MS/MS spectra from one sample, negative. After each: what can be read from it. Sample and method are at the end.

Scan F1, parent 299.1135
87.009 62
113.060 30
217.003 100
Ion formula probably C14H19O7-. This scan alone may not settle the call. The spectrum may be mixed. Retention time: 2.8 min. Collision energy 30.

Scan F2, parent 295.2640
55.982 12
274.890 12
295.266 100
The ion is C19H35O2-. This scan alone may not settle the call. The spectrum may be mixed. Retention time: 2.9 min. Collision energy 30.

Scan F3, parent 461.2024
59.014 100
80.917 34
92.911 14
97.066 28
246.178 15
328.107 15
Ion formula probably C21H33O11-. This scan alone may not settle the call. (p = 0.89) The spectrum may be mixed. Retention time: 2.8 min. Collision energy 30.
Peak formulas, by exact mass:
97.066 = C6H9O-
59.014 = C2H3O2-

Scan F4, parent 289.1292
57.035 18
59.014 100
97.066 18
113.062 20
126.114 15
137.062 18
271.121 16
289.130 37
Ion formula probably C13H21O7-. (p = 0.77). Retention time: 2.8 min. Collision energy 30.
Peak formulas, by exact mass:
289.130 = precursor
113.062 = C6H9O2- loss of C7H12O5
97.066 = C6H9O- loss of C7H12O6
59.014 = C2H3O2-
57.035 = C3H5O-

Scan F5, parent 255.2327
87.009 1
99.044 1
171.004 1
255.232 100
The ion is C16H31O2-. This scan alone may not settle the call. Retention time: 2.8 min. Collision energy 30.

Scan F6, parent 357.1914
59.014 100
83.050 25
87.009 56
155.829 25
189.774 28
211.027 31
The ion is C18H29O7-. This scan alone may not settle the call. (p = 0.95). Retention time: 2.9 min. Collision energy 30.
Peak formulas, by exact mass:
87.009 = C3H3O3-
83.050 = C5H7O-
59.014 = C2H3O2-

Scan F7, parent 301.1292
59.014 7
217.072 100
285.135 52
Ion formula probably C14H21O7-. This scan alone may not settle the call. (p = 0.88) The spectrum may be mixed. Retention time: 2.9 min. Collision energy 30.
Peak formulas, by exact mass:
217.072 = C9H13O6- loss of C5H8O
59.014 = C2H3O2-

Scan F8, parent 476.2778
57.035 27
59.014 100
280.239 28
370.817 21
Tentatively the lipid LPE 18:2 (C23H44NO7P, [M-H]-). This scan alone may not settle the call. (p = 0.67). Retention time: 2.8 min. Collision energy 30.
Peak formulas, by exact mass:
59.014 = C2H3O2-
57.035 = C3H5O-

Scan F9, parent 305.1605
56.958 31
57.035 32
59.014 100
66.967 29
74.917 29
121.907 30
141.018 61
Ion formula probably C14H25O7-. This scan alone may not settle the call. The spectrum may be mixed. Retention time: 2.8 min. Collision energy 30.

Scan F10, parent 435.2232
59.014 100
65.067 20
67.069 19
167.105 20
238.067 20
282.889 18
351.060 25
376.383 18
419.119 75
Ion formula probably C20H35O10-. This scan alone may not settle the call. The spectrum may be mixed. Retention time: 2.8 min. Collision energy 30.

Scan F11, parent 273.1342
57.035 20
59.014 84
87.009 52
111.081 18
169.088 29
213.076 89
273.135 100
The ion is C13H21O6-. (p = 1.00). Retention time: 2.8 min. Collision energy 30.
Peak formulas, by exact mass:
273.135 = precursor
111.081 = C7H11O- loss of C6H10O5
87.009 = C3H3O3- loss of C10H18O3
59.014 = C2H3O2-
57.035 = C3H5O-

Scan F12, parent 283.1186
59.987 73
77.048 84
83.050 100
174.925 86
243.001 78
Ion formula probably C14H19O6-. This scan alone may not settle the call. The spectrum may be mixed. Retention time: 2.8 min. Collision energy 30.

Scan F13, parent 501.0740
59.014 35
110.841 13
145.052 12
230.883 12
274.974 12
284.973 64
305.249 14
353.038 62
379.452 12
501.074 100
No formula scored well. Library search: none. Retention time: 2.8 min. Collision energy 30.

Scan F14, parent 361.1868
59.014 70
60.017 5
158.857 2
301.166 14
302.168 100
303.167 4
Ion formula probably C17H29O8-. This ion alone may not settle the call. Some main peaks are unassigned, so the spectrum may be mixed. Retention time: 2.8 min. Collision energy 30.

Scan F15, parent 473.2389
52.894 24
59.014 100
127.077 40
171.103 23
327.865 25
Ion formula probably C23H37O10-. This scan alone may not settle the call. (p = 0.71) The spectrum may be mixed. Retention time: 2.8 min. Collision energy 30.
Peak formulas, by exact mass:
171.103 = C9H15O3-
127.077 = C7H11O2-
59.014 = C2H3O2-

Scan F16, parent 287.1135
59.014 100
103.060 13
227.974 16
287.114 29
Ion formula probably C13H19O7-. (p = 0.52) The spectrum may be mixed. Retention time: 2.8 min. Collision energy 30.
Peak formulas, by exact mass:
287.114 = precursor
59.014 = C2H3O2-

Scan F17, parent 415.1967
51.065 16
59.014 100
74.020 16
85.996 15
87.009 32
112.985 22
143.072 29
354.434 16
Ion formula probably C20H31O9-. (p = 0.71) The spectrum may be mixed. Retention time: 2.9 min. Collision energy 30.
Peak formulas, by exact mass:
143.072 = C7H11O3-
87.009 = C3H3O3-
59.014 = C2H3O2-

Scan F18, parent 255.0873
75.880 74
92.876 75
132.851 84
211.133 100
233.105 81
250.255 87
Ion formula probably C12H15O6-. This scan alone may not settle the call. The spectrum may be mixed. Retention time: 2.8 min. Collision energy 30.

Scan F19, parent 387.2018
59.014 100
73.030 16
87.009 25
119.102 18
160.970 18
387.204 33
Ion formula probably C19H31O8-. (p = 0.85) The spectrum may be mixed. Retention time: 2.8 min. Collision energy 30.
Peak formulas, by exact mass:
387.204 = precursor
87.009 = C3H3O3-
73.030 = C3H5O2-
59.014 = C2H3O2-

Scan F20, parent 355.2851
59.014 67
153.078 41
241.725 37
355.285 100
The ion is C21H39O4-. The spectrum may be mixed. Retention time: 2.8 min. Collision energy 30.

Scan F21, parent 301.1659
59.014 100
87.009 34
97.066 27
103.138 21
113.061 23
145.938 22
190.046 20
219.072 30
Ion formula probably C15H25O6-. (p = 0.57). Retention time: 2.8 min. Collision energy 30.
Peak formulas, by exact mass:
113.061 = C6H9O2- loss of C9H16O4
97.066 = C6H9O-
87.009 = C3H3O3-
59.014 = C2H3O2-

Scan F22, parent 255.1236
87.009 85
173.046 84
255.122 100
Ion formula probably C13H19O5-. (p = 0.83) The spectrum may be mixed. Retention time: 2.8 min. Collision energy 30.
Peak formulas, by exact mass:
255.122 = precursor
173.046 = C7H9O5- loss of C6H10
87.009 = C3H3O3- loss of C10H16O2

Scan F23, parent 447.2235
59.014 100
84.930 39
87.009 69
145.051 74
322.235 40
The ion is C21H35O10-. This scan alone may not settle the call. (p = 0.94). Retention time: 2.9 min. Collision energy 30.
Peak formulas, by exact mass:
145.051 = C6H9O4-
87.009 = C3H3O3-
59.014 = C2H3O2-

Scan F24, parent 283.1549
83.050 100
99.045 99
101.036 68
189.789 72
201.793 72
The ion is C15H23O5-. The spectrum may be mixed. Retention time: 2.8 min. Collision energy 30.

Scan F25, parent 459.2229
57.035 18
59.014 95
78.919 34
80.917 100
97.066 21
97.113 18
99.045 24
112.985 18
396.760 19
Ion formula probably C22H35O10-. This ion alone may not settle the call. Some main peaks are unassigned, so the spectrum may be mixed. The spectrum may be mixed. Retention time: 2.8 min. Collision energy 30.

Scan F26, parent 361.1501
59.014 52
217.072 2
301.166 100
Ion formula probably C16H25O9-. This ion alone may not settle the call. (p = 0.81) The spectrum may be mixed. Retention time: 2.8 min. Collision energy 30.
Peak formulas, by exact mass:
59.014 = C2H3O2-

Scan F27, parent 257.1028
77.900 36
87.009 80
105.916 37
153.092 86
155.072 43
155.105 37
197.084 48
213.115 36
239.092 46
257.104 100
Ion formula probably C12H17O6-. (p = 0.69). Retention time: 2.8 min. Collision energy 30.
Peak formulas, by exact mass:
257.104 = precursor
239.092 = C12H15O5- loss of H2O
155.072 = C8H11O3- loss of C4H6O3
153.092 = C9H13O2- loss of C3H4O4
87.009 = C3H3O3- loss of C9H14O3

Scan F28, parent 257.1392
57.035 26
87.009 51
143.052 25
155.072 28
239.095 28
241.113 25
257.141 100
The ion is C13H21O5-. This scan alone may not settle the call. (p = 0.96) The spectrum may be mixed. Retention time: 2.8 min. Collision energy 30.
Peak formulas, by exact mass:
257.141 = precursor
155.072 = C8H11O3- loss of C5H10O2
87.009 = C3H3O3- loss of C10H18O2
57.035 = C3H5O-

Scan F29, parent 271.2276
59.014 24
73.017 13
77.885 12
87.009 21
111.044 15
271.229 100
Tentatively 3-Hydroxyhexadecanoic acid, CCCCCCCCCCCCCC(O)CC(=O)O or a related isomer (C16H32O3, [M-H]-). (p = 0.54) The spectrum may be mixed. Retention time: 2.8 min. Collision energy 30.
Peak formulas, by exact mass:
271.229 = precursor
87.009 = C3H3O3- loss of C13H28
59.014 = C2H3O2-
Possible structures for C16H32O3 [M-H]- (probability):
3-Hydroxyhexadecanoic acid, CCCCCCCCCCCCCC(O)CC(=O)O 54%
none of these 46%

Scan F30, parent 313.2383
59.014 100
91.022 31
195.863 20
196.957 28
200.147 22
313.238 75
Ion formula probably C18H33O4-. The spectrum may be mixed. Retention time: 2.8 min. Collision energy 30.

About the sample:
Organism: Caenorhabditis elegans
Mass spectrometer: Thermo Orbitrap ID-X Tribrid
Preparation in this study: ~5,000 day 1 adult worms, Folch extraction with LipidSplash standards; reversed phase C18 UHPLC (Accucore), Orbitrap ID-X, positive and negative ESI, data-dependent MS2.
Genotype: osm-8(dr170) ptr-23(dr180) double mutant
Method: negative mode lipidomics, C18
Medium: NGM plates with OP50, 51 mM NaCl
Time: day 1 adult
Material: whole worms (day 1 adults)
Project: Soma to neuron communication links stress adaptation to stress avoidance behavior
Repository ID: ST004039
